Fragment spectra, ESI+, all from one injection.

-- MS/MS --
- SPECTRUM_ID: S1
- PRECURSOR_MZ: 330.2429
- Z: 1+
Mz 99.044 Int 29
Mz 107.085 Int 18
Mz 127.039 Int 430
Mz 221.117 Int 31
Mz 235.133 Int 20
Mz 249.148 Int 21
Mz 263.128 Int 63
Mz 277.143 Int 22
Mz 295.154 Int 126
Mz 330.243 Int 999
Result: Fragments with one fitting formula: 127.039 C6H7O3+, 99.044 C5H7O2+. No formula scored well. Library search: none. Observed at 6.4 min.

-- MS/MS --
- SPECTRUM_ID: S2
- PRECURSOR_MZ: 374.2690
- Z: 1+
Mz 81.070 Int 37 = C6H9+
Mz 95.085 Int 41 = C7H11+
Mz 97.065 Int 41 = C6H9O+
Mz 105.070 Int 39 = C8H9+
Mz 107.085 Int 52 = C8H11+
Mz 109.065 Int 46 = C7H9O+
Mz 109.101 Int 36 = C8H13+
Mz 119.086 Int 35 = C9H11+
Mz 123.080 Int 35 = C8H11O+
Mz 133.101 Int 36 = C10H13+
Mz 135.080 Int 35 = C9H11O+
Mz 147.080 Int 35 = C10H11O+
Mz 153.091 Int 35 = C9H13O2+
Mz 155.107 Int 82 = C9H15O2+
Mz 161.096 Int 41 = C11H13O+
Mz 165.091 Int 37 = C10H13O2+
Mz 191.106 Int 42 = C12H15O2+
Mz 219.101 Int 41 = C13H15O3+
Mz 233.116 Int 45 = C14H17O3+
Mz 247.133 Int 37 = C15H19O3+
Mz 261.112 Int 56
Mz 275.128 Int 48
Mz 279.122 Int 64
Mz 293.138 Int 84
Mz 293.174 Int 35
Mz 297.133 Int 35
Mz 307.117 Int 58
Mz 311.149 Int 56
Mz 321.132 Int 64
Mz 321.169 Int 74
Mz 325.128 Int 65
Mz 339.143 Int 123
Mz 339.180 Int 58
Mz 356.258 Int 86 = C23H34NO2+
Mz 357.155 Int 41
Mz 374.269 Int 999 = precursor
Result: Tentative composition C23H36NO3+. Observed at 6.0 min.

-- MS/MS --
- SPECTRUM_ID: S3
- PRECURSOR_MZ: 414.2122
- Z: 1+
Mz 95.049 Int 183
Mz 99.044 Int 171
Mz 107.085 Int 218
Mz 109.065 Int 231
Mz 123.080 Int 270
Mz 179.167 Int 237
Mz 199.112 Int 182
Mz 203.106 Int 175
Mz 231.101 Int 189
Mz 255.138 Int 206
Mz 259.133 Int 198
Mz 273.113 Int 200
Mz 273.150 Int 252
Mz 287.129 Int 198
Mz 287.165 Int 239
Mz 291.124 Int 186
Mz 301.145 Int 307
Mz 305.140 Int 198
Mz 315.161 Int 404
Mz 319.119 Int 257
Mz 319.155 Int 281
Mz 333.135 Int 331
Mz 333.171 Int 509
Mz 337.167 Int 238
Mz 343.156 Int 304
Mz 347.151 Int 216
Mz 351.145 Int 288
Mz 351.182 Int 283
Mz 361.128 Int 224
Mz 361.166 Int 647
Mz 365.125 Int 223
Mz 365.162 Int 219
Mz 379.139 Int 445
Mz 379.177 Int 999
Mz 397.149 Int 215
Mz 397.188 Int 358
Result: Ion formula C20H32NO8+; adduct and structure open. A better scan would help confirm this. Observed at 6.0 min.

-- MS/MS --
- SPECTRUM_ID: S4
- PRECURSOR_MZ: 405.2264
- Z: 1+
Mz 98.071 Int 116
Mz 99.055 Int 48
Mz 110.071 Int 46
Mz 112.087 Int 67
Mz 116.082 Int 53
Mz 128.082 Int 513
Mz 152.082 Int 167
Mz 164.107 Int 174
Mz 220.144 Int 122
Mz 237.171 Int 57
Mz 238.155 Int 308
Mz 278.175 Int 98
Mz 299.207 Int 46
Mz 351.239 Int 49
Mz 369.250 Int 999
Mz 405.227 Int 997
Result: Mass differences fit HCl to 369.250. Fragments with one fitting formula: 164.107 C10H14NO+, 152.082 C7H10N3O+, 128.082 C5H10N3O+, 116.082 C4H10N3O+, 112.087 C5H10N3+, 98.071 C4H8N3+. No formula scored well. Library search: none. Observed at 6.0 min.

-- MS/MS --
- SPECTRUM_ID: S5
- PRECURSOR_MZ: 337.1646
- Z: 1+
Mz 93.070 Int 170 = C7H9+
Mz 95.049 Int 161 = C6H7O+
Mz 95.085 Int 211 = C7H11+
Mz 97.065 Int 190 = C6H9O+
Mz 107.085 Int 251 = C8H11+
Mz 109.065 Int 227 = C7H9O+
Mz 109.101 Int 170 = C8H13+
Mz 119.085 Int 213 = C9H11+
Mz 121.101 Int 191 = C9H13+
Mz 123.080 Int 202 = C8H11O+
Mz 133.101 Int 204 = C10H13+
Mz 135.080 Int 198 = C9H11O+
Mz 151.075 Int 271 = C9H11O2+
Mz 155.106 Int 327 = C9H15O2+
Mz 157.101 Int 169 = C12H13+
Mz 159.117 Int 165 = C12H15+
Mz 161.096 Int 179 = C11H13O+
Mz 171.117 Int 181 = C13H15+
Mz 173.096 Int 188 = C12H13O+
Mz 175.111 Int 167 = C12H15O+
Mz 185.132 Int 177 = C14H17+
Mz 189.127 Int 172 = C13H17O+
Mz 203.107 Int 172 = C13H15O2+
Mz 213.128 Int 162 = C15H17O+
Mz 217.122 Int 186 = C14H17O2+
Mz 231.138 Int 228 = C15H19O2+
Mz 245.153 Int 231 = C16H21O2+
Mz 255.138 Int 168 = C17H19O2+
Mz 259.132 Int 231 = C16H19O3+
Mz 273.146 Int 390
Mz 277.141 Int 223
Mz 291.157 Int 270
Mz 301.146 Int 293
Mz 319.151 Int 504
Mz 319.188 Int 207
Mz 337.163 Int 999 = precursor
Result: Ion formula C18H25O6+; adduct and structure open. Observed at 6.5 min.

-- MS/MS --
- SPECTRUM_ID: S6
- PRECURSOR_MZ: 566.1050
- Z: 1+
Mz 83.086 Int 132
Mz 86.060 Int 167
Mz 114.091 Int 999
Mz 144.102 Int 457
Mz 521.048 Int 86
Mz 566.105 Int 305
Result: Fragments with one fitting formula: 144.102 C7H14NO2+, 114.091 C6H12NO+, 86.060 C4H8NO+, 83.086 C6H11+. No formula scored well. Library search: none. Observed at 6.5 min.

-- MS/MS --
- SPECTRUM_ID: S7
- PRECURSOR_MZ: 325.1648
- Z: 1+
Mz 83.049 Int 54 = C5H7O+
Mz 85.029 Int 72 = C4H5O2+
Mz 95.049 Int 60 = C6H7O+
Mz 99.044 Int 50 = C5H7O2+
Mz 103.039 Int 66 = C4H7O3+
Mz 107.085 Int 63 = C8H11+
Mz 109.065 Int 61 = C7H9O+
Mz 113.060 Int 180 = C6H9O2+
Mz 119.085 Int 47 = C9H11+
Mz 123.080 Int 48 = C8H11O+
Mz 133.101 Int 55 = C10H13+
Mz 137.096 Int 211 = C9H13O+
Mz 141.054 Int 69 = C7H9O3+
Mz 145.101 Int 47 = C11H13+
Mz 149.096 Int 49 = C10H13O+
Mz 151.075 Int 47 = C9H11O2+
Mz 159.117 Int 51 = C12H15+
Mz 165.091 Int 81 = C10H13O2+
Mz 166.099 Int 90
Mz 167.107 Int 337 = C10H15O2+
Mz 173.096 Int 50 = C12H13O+
Mz 187.111 Int 55 = C13H15O+
Mz 191.106 Int 50 = C12H15O2+
Mz 205.122 Int 54 = C13H17O2+
Mz 215.107 Int 49 = C14H15O2+
Mz 219.138 Int 50 = C14H19O2+
Mz 223.133 Int 999 = C13H19O3+
Mz 225.139 Int 167
Mz 229.122 Int 48 = C15H17O2+
Mz 243.138 Int 50 = C16H19O2+
Mz 251.128 Int 122 = C14H19O4+
Mz 261.148 Int 67 = C16H21O3+
Mz 263.164 Int 130 = C16H23O3+
Mz 289.143 Int 68 = C17H21O4+
Mz 307.154 Int 131 = C17H23O5+
Mz 325.164 Int 907 = precursor
Result: Tentatively Cc1oc(C(C)C(=O)C(C)C(O)C(C)C(=O)O)c(C)c(=O)c1C or a related isomer (C17H24O6, [M+H]+). Observed at 6.0 min.
Ranked candidates for C17H24O6 [M+H]+: Cc1oc(C(C)C(=O)C(C)C(O)C(C)C(=O)O)c(C)c(=O)c1C 0.25; none of these 0.75

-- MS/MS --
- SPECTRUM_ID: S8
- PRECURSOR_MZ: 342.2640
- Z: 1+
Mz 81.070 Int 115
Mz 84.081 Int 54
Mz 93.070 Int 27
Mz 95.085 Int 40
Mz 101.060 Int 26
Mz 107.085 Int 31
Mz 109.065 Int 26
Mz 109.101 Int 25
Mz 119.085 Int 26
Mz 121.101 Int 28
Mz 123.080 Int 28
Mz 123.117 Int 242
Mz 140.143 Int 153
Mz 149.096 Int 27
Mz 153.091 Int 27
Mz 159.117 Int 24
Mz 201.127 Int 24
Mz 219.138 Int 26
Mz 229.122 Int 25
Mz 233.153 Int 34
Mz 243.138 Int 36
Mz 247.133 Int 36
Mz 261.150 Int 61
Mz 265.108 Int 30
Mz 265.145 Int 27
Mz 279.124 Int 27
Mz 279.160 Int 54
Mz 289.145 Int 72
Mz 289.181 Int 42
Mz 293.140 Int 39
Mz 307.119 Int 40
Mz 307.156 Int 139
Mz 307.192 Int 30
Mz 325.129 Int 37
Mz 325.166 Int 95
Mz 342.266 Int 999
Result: Fragments with one fitting formula: 153.091 C9H13O2+, 140.143 C9H18N+, 123.117 C9H15+, 123.080 C8H11O+, 121.101 C9H13+, 119.085 C9H11+, 109.101 C8H13+, 109.065 C7H9O+, 107.085 C8H11+, 101.060 C5H9O2+, 95.085 C7H11+, 93.070 C7H9+, 84.081 C5H10N+, 81.070 C6H9+. Often a marker: 84.081 (lysine or pipecolate immonium); isomers are possible. No formula scored well. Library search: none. Observed at 6.4 min.

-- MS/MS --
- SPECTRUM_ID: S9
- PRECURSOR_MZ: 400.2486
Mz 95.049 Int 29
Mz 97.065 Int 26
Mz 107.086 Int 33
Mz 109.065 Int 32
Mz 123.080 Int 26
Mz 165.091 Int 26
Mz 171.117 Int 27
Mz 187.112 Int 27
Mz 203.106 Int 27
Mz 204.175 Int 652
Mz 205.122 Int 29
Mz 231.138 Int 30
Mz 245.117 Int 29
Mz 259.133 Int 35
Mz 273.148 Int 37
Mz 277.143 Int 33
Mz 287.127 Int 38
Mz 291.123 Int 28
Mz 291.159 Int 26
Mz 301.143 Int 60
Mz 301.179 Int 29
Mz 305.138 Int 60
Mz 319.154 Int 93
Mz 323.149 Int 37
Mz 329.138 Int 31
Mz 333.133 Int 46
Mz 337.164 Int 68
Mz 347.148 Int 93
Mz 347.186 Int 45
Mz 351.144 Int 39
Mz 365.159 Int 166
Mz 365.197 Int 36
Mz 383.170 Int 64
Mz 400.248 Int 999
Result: Fragments with one fitting formula: 107.086 C8H11+. Candidate ion formulas, none certain: C24H34NO4+ 0.16. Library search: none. Observed at 6.2 min.

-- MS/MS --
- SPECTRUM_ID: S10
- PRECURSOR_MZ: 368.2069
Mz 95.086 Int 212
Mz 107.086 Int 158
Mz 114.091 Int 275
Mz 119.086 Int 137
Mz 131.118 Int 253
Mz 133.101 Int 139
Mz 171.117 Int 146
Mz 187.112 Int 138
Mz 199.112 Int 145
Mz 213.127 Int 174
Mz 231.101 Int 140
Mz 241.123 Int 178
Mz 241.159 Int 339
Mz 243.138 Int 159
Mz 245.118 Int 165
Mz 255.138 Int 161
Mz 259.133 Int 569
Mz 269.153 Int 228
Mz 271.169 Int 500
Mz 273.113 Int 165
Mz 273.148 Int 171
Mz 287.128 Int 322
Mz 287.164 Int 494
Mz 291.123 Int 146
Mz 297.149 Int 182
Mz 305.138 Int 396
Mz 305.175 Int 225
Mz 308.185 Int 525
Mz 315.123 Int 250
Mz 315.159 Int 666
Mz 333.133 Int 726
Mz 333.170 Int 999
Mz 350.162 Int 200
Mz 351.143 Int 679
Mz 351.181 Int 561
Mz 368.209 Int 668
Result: Mass differences fit NH3 to 351.181, H2O + NH3 to 333.170, C2H4O2 to 308.185. Fragments with one fitting formula: 171.117 C13H15+, 133.101 C10H13+, 131.118 C6H15N2O+, 119.086 C9H11+, 114.091 C6H12NO+, 107.086 C8H11+, 95.086 C7H11+. No formula scored well. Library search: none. Observed at 5.9 min.

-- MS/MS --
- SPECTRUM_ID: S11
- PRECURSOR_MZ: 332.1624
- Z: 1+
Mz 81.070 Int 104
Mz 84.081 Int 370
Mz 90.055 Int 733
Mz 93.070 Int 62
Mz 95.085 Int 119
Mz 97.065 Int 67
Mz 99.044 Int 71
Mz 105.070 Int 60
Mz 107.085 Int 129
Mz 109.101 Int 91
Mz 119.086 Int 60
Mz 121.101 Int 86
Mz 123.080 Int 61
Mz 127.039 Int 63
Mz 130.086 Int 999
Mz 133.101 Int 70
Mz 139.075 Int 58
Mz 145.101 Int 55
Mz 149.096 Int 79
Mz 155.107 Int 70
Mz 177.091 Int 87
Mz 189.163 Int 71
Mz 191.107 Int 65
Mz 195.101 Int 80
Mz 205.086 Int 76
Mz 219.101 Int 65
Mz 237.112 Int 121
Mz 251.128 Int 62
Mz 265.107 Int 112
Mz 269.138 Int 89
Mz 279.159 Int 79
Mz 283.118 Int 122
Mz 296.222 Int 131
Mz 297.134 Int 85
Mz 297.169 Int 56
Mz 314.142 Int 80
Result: Candidate ion formulas, none certain: C15H27NO5P+ 0.57. If right, neutral C15H26NO5P, [M+H]+. Assuming C15H27NO5P+: main product ions: 191.107 C12H15O2+, 189.163 C14H21+, 177.091 C11H13O2+, 155.107 C9H15O2+, 149.096 C10H13O+, 145.101 C11H13+, 139.075 C8H11O2+, 133.101 C10H13+, 130.086 C6H12NO2+, 123.080 C8H11O+, 121.101 C9H13+, 119.086 C9H11+, 109.101 C8H13+, 107.085 C8H11+, 105.070 C8H9+, 99.044 C5H7O2+, 97.065 C6H9O+, 95.085 C7H11+, 93.070 C7H9+, 90.055 C3H8NO2+, 84.081 C5H10N+, 81.070 C6H9+. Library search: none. Observed at 6.2 min.

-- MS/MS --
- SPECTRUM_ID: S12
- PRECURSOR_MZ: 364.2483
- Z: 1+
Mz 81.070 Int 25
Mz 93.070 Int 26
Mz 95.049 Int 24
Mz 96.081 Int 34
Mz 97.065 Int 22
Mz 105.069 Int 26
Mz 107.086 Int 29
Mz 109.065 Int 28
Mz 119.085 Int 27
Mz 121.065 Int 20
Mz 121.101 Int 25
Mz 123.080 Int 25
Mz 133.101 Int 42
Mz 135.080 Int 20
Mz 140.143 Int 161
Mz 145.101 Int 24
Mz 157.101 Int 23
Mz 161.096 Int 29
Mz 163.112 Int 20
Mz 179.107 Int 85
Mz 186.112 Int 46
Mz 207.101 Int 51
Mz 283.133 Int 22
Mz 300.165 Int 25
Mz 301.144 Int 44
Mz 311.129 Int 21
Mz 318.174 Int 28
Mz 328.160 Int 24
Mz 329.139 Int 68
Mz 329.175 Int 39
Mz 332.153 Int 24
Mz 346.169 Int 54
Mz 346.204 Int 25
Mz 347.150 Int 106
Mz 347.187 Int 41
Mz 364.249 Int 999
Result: Fragments with one fitting formula: 163.112 C11H15O+, 157.101 C12H13+, 145.101 C11H13+, 140.143 C9H18N+, 135.080 C9H11O+, 133.101 C10H13+, 123.080 C8H11O+, 121.101 C9H13+, 121.065 C8H9O+, 119.085 C9H11+, 109.065 C7H9O+, 107.086 C8H11+, 105.069 C8H9+, 97.065 C6H9O+, 96.081 C6H10N+, 95.049 C6H7O+, 93.070 C7H9+, 81.070 C6H9+. No formula scored well. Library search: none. Observed at 6.1 min.

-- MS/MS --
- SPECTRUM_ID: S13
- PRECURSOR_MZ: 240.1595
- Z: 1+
Mz 84.081 Int 21
Mz 95.085 Int 38 = C7H11+
Mz 98.096 Int 34
Mz 100.075 Int 19
Mz 107.086 Int 21 = C8H11+
Mz 109.101 Int 26 = C8H13+
Mz 110.104 Int 20
Mz 119.086 Int 23 = C9H11+
Mz 121.101 Int 22 = C9H13+
Mz 123.080 Int 24 = C8H11O+
Mz 124.112 Int 44
Mz 131.049 Int 29 = C9H7O+
Mz 139.075 Int 33 = C8H11O2+
Mz 140.079 Int 27
Mz 145.101 Int 22 = C11H13+
Mz 149.060 Int 418
Mz 159.117 Int 28 = C12H15+
Mz 163.112 Int 55 = C11H15O+
Mz 165.091 Int 41 = C10H13O2+
Mz 176.143 Int 31 = C12H18N+
Mz 177.127 Int 25 = C12H17O+
Mz 178.159 Int 21 = C12H20N+
Mz 194.154 Int 146 = C12H20NO+
Mz 196.169 Int 79 = C12H22NO+
Mz 204.136 Int 23
Mz 205.122 Int 237 = C13H17O2+
Mz 212.164 Int 73 = C12H22NO2+
Mz 222.118 Int 17
Mz 222.148 Int 186 = C13H20NO2+
Mz 223.133 Int 59 = C13H19O3+
Mz 240.159 Int 999 = precursor
Result: Ion formula C13H22NO3+; adduct and structure open. Observed at 6.3 min.

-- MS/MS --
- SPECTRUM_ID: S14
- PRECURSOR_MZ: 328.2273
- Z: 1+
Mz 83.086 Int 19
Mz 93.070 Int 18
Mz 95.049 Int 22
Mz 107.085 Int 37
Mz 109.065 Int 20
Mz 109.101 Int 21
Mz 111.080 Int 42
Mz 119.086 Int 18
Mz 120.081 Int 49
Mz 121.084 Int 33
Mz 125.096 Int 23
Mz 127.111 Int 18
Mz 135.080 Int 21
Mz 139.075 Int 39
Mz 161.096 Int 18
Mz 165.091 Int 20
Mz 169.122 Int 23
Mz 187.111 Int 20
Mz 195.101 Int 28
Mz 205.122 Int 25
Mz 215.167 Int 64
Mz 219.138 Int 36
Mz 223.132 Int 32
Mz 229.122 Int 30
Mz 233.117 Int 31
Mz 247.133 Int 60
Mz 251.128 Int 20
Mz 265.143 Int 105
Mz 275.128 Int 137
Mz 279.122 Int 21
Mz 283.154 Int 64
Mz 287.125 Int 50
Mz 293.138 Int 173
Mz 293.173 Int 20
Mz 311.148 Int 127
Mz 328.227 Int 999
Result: Fragments with one fitting formula: 169.122 C10H17O2+, 139.075 C8H11O2+, 135.080 C9H11O+, 127.111 C8H15O+, 125.096 C8H13O+, 120.081 C8H10N+, 119.086 C9H11+, 111.080 C7H11O+, 109.101 C8H13+, 109.065 C7H9O+, 107.085 C8H11+, 95.049 C6H7O+, 93.070 C7H9+, 83.086 C6H11+. Often a marker: 120.081 (phenylalanine immonium); isomers are possible. No formula scored well. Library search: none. Observed at 5.8 min.

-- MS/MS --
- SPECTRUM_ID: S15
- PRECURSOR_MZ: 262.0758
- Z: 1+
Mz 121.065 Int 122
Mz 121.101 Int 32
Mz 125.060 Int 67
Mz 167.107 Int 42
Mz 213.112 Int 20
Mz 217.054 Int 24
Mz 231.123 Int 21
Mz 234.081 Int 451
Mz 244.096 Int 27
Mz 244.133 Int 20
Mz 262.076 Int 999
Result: Mass differences fit CO to 234.081. Fragments with one fitting formula: 167.107 C10H15O2+, 125.060 C7H9O2+, 121.101 C9H13+, 121.065 C8H9O+. Candidate ion formulas, none certain: C12H18Cl2NO+ 0.10. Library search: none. Observed at 6.2 min.

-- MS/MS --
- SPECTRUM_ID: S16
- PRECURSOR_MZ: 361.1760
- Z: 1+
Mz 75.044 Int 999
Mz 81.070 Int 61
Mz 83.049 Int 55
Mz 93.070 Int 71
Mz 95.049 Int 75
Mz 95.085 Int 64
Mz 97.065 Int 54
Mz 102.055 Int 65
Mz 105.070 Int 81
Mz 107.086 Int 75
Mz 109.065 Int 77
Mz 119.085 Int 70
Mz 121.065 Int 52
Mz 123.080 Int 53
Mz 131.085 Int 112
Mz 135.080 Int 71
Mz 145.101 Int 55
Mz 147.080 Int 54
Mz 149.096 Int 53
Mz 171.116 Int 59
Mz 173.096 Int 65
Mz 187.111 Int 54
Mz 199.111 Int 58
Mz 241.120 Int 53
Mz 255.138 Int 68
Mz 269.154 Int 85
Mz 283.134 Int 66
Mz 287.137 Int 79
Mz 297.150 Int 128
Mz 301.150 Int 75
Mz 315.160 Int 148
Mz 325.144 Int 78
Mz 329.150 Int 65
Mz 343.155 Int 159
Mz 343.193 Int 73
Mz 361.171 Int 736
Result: Fragments with one fitting formula: 171.116 C13H15+, 149.096 C10H13O+, 145.101 C11H13+, 135.080 C9H11O+, 131.085 C10H11+, 123.080 C8H11O+, 121.065 C8H9O+, 119.085 C9H11+, 109.065 C7H9O+, 107.086 C8H11+, 105.070 C8H9+, 102.055 C4H8NO2+, 97.065 C6H9O+, 95.085 C7H11+, 95.049 C6H7O+, 93.070 C7H9+, 83.049 C5H7O+, 81.070 C6H9+, 75.044 C3H7O2+. Candidate ion formulas, none certain: C19H25N2O5+ 0.33. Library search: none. Observed at 6.0 min.

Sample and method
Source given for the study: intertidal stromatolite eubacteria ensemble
Instrument: Q Exactive
Preparation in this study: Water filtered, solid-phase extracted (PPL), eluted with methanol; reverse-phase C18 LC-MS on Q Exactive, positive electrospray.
Setting: marine water
Material: pool water (dissolved organic matter)
Site: S9
Method: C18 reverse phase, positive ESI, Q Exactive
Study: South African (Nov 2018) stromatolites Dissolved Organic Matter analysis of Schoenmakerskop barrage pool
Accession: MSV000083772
